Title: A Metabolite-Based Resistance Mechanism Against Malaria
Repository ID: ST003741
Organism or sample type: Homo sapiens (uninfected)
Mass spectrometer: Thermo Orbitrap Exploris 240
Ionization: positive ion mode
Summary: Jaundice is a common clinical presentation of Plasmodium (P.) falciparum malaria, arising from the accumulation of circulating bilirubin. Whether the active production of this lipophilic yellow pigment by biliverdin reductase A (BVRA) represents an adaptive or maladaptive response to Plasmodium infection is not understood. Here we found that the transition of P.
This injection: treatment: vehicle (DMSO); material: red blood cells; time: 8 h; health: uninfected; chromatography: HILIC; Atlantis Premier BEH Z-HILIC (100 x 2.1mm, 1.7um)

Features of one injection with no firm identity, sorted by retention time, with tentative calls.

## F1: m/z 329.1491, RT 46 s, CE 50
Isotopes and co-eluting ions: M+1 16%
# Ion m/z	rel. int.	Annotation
98.984	443
211.087	427	C13H11N2O+
227.118	411	C14H15N2O+
253.097	642	C15H13N2O2+ (loss of C3H8O2)
254.104	415	C15H14N2O2+•
255.114	999
265.098	510
269.130	799
282.101	413
297.122	503	C17H17N2O3+ (loss of CH4O)
C18H21N2O4+; most likely C18H20N2O4 as [M+H]+. No structure assigned. Confidence 0.85.
Chance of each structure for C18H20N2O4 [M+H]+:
  C=CC1=C(C)C(=O)NC1=Cc1[nH]c(C=O)c(CCC(=O)OC)c1C (0.13)
  CCC1=C2CCc3c([nH]c(C=O)c3CCC(=O)OC)C=C2NC1=O (0.06)
  C=CC1=C(C)C(=Cc2[nH]c(C=O)c(CCC(=O)OC)c2C)NC1=O (0.05)
  other (0.76)

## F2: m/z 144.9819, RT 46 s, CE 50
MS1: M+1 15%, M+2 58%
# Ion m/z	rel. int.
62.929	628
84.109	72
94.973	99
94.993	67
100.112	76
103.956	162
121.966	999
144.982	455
Likely inorganic or metal-containing ion. Confidence 0.80.

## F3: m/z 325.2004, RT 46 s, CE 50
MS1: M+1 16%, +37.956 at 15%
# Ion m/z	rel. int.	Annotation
57.070	415	C4H9+
116.902	263
205.805	255
209.118	999	C12H17O3+
234.266	246
237.112	550	C13H17O4+ (loss of C5H12O)
317.863	252
C18H29O5+; most likely C18H28O5 as [M+H]+. No structure assigned. This scan alone may not settle the call. Confidence 0.78.

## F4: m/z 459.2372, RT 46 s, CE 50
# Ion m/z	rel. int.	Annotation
69.033	47	C4H5O+
91.054	75	C7H7+
107.086	135	C8H11+
119.086	999	C9H11+
120.089	112
135.081	145	C9H11O+
311.263	37
386.041	33
433.157	37
Ion formula probably C26H35O7+. Confidence 0.89. The spectrum may be mixed.

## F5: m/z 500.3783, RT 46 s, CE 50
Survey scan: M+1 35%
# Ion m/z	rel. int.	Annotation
57.034	47	C3H5O+
59.049	999	C3H7O+
59.060	144
70.043	41
77.086	39
86.097	48
117.091	86	C6H13O2+
[M+NH4]+ of C24H50O9; best candidate, uncertain: PPG (8), CC(O)COC(C)COC(C)COC(C)COC(C)COC(C)COC(C)COC(C)CO. Confidence 0.69.
Chance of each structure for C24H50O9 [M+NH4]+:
  PPG (8), CC(O)COC(C)COC(C)COC(C)COC(C)COC(C)COC(C)COC(C)CO (0.69)
  CC(O)COC(C)COC(C)COC(C)COCC(C)OCC(C)OCC(C)OCC(C)O (0.06)
  other (0.25)

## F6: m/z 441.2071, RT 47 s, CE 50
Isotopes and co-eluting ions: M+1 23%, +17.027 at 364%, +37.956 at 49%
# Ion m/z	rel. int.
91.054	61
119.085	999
No formula scored well. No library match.

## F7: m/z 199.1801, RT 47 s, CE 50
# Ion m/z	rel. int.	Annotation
56.615	177
74.096	999	C4H12N+
81.114	173
118.911	193
131.544	176
C11H23N2O+; most likely C11H22N2O as [M+H]+. No structure assigned. Confidence 0.82.
Chance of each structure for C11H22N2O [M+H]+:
  1-butyl-3-cyclohexylurea, CCCCNC(=O)NC1CCCCC1 (0.14)
  other (0.86)

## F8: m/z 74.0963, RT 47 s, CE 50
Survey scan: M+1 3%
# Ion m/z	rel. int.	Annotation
46.065	100	C2H8N+ (loss of C2H4)
55.926	6
74.096	999	C4H12N+ (precursor)
Ion formula C4H12N+; adduct and structure open. Class: Organonitrogen compounds. This scan alone may not settle the call. Confidence 0.98.

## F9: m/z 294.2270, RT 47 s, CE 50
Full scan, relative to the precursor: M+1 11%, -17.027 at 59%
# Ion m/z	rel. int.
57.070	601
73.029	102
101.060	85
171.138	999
C14H32NO5+; most likely C14H28O5 as [M+NH4]+. No structure assigned. Much of the strong signal is not assigned to this ion.

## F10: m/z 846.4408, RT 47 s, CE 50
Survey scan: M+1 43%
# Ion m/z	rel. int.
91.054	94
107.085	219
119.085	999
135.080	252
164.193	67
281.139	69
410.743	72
No formula scored well. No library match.

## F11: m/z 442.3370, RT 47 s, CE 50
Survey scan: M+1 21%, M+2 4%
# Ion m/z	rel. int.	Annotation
57.034	53	C3H5O+
59.049	999	C3H7O+
91.055	66	C7H7+
117.091	93	C6H13O2+
119.085	883	C9H11+
120.089	493
[M+NH4]+ of C21H44O8; best candidate, uncertain: PPG (7), CC(O)COC(C)COC(C)COC(C)COC(C)COC(C)COC(C)CO. Confidence 0.57.
Chance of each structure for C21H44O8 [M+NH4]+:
  PPG (7), CC(O)COC(C)COC(C)COC(C)COC(C)COC(C)COC(C)CO (0.57)
  other (0.43)

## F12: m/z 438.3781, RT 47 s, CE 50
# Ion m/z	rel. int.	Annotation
57.070	497	C4H9+
89.060	999
95.025	403
133.086	548
Ion formula probably C23H52NO6+. Confidence 0.56. The spectrum may be mixed.
Chance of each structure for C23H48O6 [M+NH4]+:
  2-[2-[2-[2-(2-tridecoxyethoxy)ethoxy]ethoxy]ethoxy]ethanol, CCCCCCCCCCCCCOCCOCCOCCOCCOCCO (0.11)
  other (0.89)

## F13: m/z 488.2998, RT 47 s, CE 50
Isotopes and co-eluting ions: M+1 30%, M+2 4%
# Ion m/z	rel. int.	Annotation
74.096	999	C4H12N+
75.100	160
109.928	73
119.085	202	C9H11+
120.089	125
393.870	81
Ion formula probably C28H42NO6+. This scan alone may not settle the call. Confidence 0.79.

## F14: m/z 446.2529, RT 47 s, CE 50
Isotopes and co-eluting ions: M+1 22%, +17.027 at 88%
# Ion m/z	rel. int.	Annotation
69.034	105	C4H5O+
107.086	196	C8H11+
119.086	999	C9H11+
135.081	249	C9H11O+
C25H36NO6+; most likely C25H32O6 as [M+NH4]+. No structure assigned. Confidence 0.89.
Chance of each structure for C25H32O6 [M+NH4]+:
  Cc1ccc(C2OC(C(O)CO)C3OC(c4ccc(C)c(C)c4)OC(C)C3O2)cc1C (0.13)
  Cc1ccc(C2OC3COC(c4ccc(C(C)C)cc4)OC3C(C(O)CO)O2)cc1C (0.09)
  Cc1ccc(C2OCC3OC(c4ccc(C(C)C)cc4)OC(C(O)CO)C3O2)cc1C (0.05)
  other (0.73)

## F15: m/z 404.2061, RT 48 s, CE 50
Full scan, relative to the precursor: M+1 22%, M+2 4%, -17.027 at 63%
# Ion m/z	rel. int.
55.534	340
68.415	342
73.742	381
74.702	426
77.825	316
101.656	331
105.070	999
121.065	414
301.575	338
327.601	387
Ion formula C22H30NO6+; adduct and structure open. Much of the strong signal is not assigned to this ion.

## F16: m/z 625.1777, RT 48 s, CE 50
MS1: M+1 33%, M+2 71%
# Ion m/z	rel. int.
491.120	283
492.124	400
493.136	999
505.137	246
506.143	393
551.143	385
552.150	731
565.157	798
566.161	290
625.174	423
Neutral losses: C2H4O2 to 565.157, C5H8O4 to 493.136. No formula scored well. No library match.

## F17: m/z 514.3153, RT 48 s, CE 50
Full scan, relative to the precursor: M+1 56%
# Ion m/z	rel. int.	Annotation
55.054	106	C4H7+
83.085	255	C6H11+
94.001	86
100.112	999	C6H14N+
107.086	90	C8H11+
119.086	234	C9H11+
Ion formula probably C30H44NO6+. Confidence 0.81.

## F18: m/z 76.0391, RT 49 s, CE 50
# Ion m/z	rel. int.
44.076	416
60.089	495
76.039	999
Ion formula probably C2H6NO2+. This scan alone may not settle the call.

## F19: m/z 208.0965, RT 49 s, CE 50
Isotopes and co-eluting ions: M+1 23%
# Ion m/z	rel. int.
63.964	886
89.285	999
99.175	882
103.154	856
Ion formula C11H14NO3+; adduct and structure open. Another ion of the same compound would help confirm this. Much of the strong signal is not assigned to this ion.

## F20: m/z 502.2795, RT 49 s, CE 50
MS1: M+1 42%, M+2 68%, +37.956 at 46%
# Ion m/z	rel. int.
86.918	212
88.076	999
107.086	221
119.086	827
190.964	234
Ranked ion formulas (unconfirmed): C28H40NO7+, score 0.43. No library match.

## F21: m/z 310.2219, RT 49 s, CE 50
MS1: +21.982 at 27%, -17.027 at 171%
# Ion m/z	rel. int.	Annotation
53.456	162
59.049	999	C3H7O+
71.398	127
92.777	142
178.467	180
Ion formula C14H32NO6+; adduct and structure open. This scan alone may not settle the call. Confidence 0.95.

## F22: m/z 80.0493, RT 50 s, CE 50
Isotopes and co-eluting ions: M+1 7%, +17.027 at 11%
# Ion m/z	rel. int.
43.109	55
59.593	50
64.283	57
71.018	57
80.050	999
Ion formula C5H6N+; adduct and structure open. May be an in-source fragment.

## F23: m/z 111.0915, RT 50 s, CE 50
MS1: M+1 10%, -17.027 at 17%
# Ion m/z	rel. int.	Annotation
41.948	23
50.386	24
54.132	25
60.284	24
70.065	181	C4H8N+ (loss of C2H3N)
76.702	24
94.761	25
111.092	999	C6H11N2+ (precursor)
Ion formula C6H11N2+; adduct and structure open. This scan alone may not settle the call. Confidence 0.97.

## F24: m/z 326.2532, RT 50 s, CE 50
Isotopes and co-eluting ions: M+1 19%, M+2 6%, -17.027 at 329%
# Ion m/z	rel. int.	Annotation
59.049	999	C3H7O+
72.996	226
96.882	205
Likely PPG (5), CC(O)COC(C)COC(C)COC(C)COC(C)CO (C15H32O6, [M+NH4]+). Class: Organooxygen compounds. Another ion of the same compound would help confirm this. Confidence 0.73.

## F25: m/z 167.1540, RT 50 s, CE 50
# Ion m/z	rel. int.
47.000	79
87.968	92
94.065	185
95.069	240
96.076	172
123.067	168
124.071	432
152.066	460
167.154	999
Ion formula probably C10H19N2+. This scan alone may not settle the call. The spectrum may be mixed.

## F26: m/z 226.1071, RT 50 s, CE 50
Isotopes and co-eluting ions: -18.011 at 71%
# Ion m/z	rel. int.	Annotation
55.054	795	C4H7+
69.070	390	C5H9+
81.070	662	C6H9+
83.086	734	C6H11+
95.086	606	C7H11+
152.071	999	C8H10NO2+ (loss of C3H6O2)
163.148	561
166.087	739	C9H12NO2+ (loss of C2H4O2)
180.174	617
194.082	687	C10H12NO3+ (loss of CH4O)
Ion formula probably C11H16NO4+. Confidence 0.77.

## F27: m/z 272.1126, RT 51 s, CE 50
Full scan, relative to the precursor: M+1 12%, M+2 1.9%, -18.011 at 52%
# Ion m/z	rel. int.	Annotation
120.045	385	C7H6NO+
134.060	278	C8H8NO+
152.071	999	C8H10NO2+
154.050	250	C7H8NO3+
162.055	698	C9H8NO2+
180.066	496	C9H10NO3+ (loss of C3H8O3)
194.081	181	C10H12NO3+ (loss of C2H6O3)
208.061	170
212.092	378	C10H14NO4+ (loss of C2H4O2)
222.078	200
C12H18NO6+; most likely C12H17NO6 as [M+H]+. No structure assigned. Confidence 0.84.

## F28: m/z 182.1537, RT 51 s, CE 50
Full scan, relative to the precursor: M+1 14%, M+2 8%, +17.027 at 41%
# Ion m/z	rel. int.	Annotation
94.065	220	C6H8N+ (loss of C5H12O)
114.091	942	C6H12NO+ (loss of C5H8)
122.060	332
167.795	167
182.154	999	C11H20NO+ (precursor)
C11H20NO+; most likely C11H19NO as [M+H]+. No structure assigned. Confidence 0.84.

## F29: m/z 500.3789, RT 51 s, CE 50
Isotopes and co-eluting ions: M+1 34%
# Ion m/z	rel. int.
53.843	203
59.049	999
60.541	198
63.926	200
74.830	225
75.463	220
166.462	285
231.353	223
Ion formula probably C24H54NO9+. This scan alone may not settle the call. Much of the strong signal is not assigned to this ion.

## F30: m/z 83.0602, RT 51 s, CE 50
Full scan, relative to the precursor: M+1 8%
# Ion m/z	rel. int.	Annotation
42.034	999	C2H4N+ (loss of C2H3N)
83.060	108	C4H7N2+ (precursor)
Ion formula C4H7N2+; adduct and structure open. This scan alone may not settle the call. Confidence 0.98.

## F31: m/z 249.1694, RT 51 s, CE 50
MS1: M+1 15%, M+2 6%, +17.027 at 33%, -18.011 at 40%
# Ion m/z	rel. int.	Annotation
57.034	408	C3H5O+
59.049	999	C3H7O+
115.076	595	C6H11O2+
156.077	388
C12H25O5+; most likely C12H24O5 as [M+H]+. No structure assigned. Confidence 0.79.
Chance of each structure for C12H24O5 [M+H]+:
  CCC(CO)(COCCCO)COCC1CO1 (0.15)
  2-[2-(2-hydroxypropoxy)propoxy]propyl propanoate, CCC(=O)OCC(C)OCC(C)OCC(C)O (0.05)
  CCC(=O)OC(C)COC(C)COC(C)CO (0.03)
  other (0.77)

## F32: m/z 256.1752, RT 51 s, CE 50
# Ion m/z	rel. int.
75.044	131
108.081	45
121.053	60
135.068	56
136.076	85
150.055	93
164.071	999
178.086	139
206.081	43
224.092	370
Ion formula C10H26NO6+; adduct and structure open. This scan alone may not settle the call. Much of the strong signal is not assigned to this ion. The spectrum may be mixed.

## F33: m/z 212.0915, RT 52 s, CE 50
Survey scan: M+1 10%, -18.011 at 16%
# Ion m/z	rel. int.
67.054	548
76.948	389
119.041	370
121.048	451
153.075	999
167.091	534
Ion formula C10H14NO4+; adduct and structure open. This scan alone may not settle the call. Much of the strong signal is not assigned to this ion.

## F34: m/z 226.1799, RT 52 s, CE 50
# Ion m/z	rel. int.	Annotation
55.054	377	C4H7+
69.070	450	C5H9+
81.070	381	C6H9+
83.086	260	C6H11+
107.085	249	C8H11+
152.071	999
163.148	205	C12H19+ (loss of CH5NO2)
166.087	288
194.082	589
Ion formula probably C13H24NO2+. Confidence 0.75. The spectrum may be mixed.
